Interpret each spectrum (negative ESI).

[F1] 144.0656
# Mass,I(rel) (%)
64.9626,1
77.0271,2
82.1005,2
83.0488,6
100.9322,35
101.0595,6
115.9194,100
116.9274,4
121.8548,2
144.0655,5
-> Reads as inorganic or metal-containing ion. Estimated probability 0.80. Eluted at 14.7 min. Energy setting: 21.5.

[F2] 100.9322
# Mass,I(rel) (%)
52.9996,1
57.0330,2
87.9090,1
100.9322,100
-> Reads as inorganic or metal-containing ion. A better scan would help confirm this. Estimated probability 0.78. Eluted at 14.7 min. Energy setting: 21.5.

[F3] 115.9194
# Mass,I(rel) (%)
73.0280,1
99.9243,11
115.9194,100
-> Reads as inorganic or metal-containing ion. A better scan would help confirm this. Estimated probability 0.78. Eluted at 14.7 min. Energy setting: 21.5.

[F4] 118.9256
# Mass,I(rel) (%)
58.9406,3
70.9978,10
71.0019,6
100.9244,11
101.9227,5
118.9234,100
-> Reads as inorganic or metal-containing ion. Estimated probability 0.80. The spectrum may be mixed. Eluted at 14.7 min. Energy setting: 21.5.

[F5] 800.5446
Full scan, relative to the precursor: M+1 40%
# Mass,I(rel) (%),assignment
88.9516,6,
93.0649,3,
96.9063,2,
255.2322,4,
269.2489,30,C17H33O2-
279.2331,100,C18H31O2-
279.2647,4,
293.2495,11,
355.1863,3,
520.3103,3,
538.3143,5,C25H49NO9P-
669.3820,3,
754.5030,5,C41H73NO9P- loss of C2H6O
800.5451,97,C43H79NO10P- (precursor)
-> Likely the lipid PS 37:2 (C43H80NO10P, [M-H]-). Estimated probability 0.80. Eluted at 14.7 min. Energy setting: 21.5.

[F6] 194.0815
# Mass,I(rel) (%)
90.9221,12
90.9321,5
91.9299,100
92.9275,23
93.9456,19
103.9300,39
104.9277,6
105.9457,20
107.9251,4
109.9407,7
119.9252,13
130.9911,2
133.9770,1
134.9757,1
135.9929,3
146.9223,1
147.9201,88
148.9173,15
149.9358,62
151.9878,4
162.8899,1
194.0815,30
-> Reads as inorganic or metal-containing ion. Estimated probability 0.80. The spectrum may be mixed. Eluted at 14.7 min. Energy setting: 21.5.

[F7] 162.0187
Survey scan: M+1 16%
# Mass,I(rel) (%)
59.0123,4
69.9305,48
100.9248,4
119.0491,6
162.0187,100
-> Reads as inorganic or metal-containing ion. A better scan would help confirm this. Estimated probability 0.78. Eluted at 14.7 min. Energy setting: 21.5.

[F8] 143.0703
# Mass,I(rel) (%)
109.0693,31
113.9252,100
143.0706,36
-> Reads as inorganic or metal-containing ion. A better scan would help confirm this. Estimated probability 0.78. The spectrum may be mixed. Eluted at 14.7 min. Energy setting: 21.5.

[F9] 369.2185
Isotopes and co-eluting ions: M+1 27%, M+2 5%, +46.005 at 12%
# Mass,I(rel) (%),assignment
143.1907,14,
220.8446,14,
233.1651,71,C14H21N2O-
295.1820,100,C19H23N2O- loss of C3H6O2
307.9216,13,
-> Tentative composition C22H29N2O3-. Estimated probability 0.64. Eluted at 14.7 min. Energy setting: 21.5.

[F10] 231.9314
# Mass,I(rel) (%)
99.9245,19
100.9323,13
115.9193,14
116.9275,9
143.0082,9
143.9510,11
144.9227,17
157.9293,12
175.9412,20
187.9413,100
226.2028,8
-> Reads as inorganic or metal-containing ion. Estimated probability 0.80. Eluted at 14.7 min. Energy setting: 21.5.

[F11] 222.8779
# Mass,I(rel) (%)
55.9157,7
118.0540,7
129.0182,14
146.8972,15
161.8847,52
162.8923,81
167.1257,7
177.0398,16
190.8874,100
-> Reads as inorganic or metal-containing ion. Estimated probability 0.80. Eluted at 14.7 min. Energy setting: 21.5.

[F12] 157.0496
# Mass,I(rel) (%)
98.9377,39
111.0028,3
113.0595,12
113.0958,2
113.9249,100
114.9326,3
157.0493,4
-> Reads as inorganic or metal-containing ion. Estimated probability 0.80. The spectrum may be mixed. Eluted at 14.7 min. Energy setting: 21.5.

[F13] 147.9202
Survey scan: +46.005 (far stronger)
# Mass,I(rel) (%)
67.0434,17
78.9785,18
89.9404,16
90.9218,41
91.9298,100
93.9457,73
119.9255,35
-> Reads as inorganic or metal-containing ion. Estimated probability 0.80. Eluted at 14.7 min. Energy setting: 21.5.

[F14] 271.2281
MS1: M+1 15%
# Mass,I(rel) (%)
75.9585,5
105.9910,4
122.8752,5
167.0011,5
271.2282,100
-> Tentative composition C16H31O3-. Eluted at 14.7 min. Energy setting: 21.5.

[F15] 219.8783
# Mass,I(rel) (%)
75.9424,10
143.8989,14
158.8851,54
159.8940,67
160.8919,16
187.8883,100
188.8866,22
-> Reads as inorganic or metal-containing ion. Estimated probability 0.80. Eluted at 14.7 min. Energy setting: 21.5.

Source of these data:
Source: Solanum lycopersicum
Mass spectrometer: Thermo Q Exactive Plus Orbitrap
Strain: Moneymaker
Treatment: hypoxia (48 h waterlogging)
Method: C30 reversed phase, negative mode
Material: roots
Extract: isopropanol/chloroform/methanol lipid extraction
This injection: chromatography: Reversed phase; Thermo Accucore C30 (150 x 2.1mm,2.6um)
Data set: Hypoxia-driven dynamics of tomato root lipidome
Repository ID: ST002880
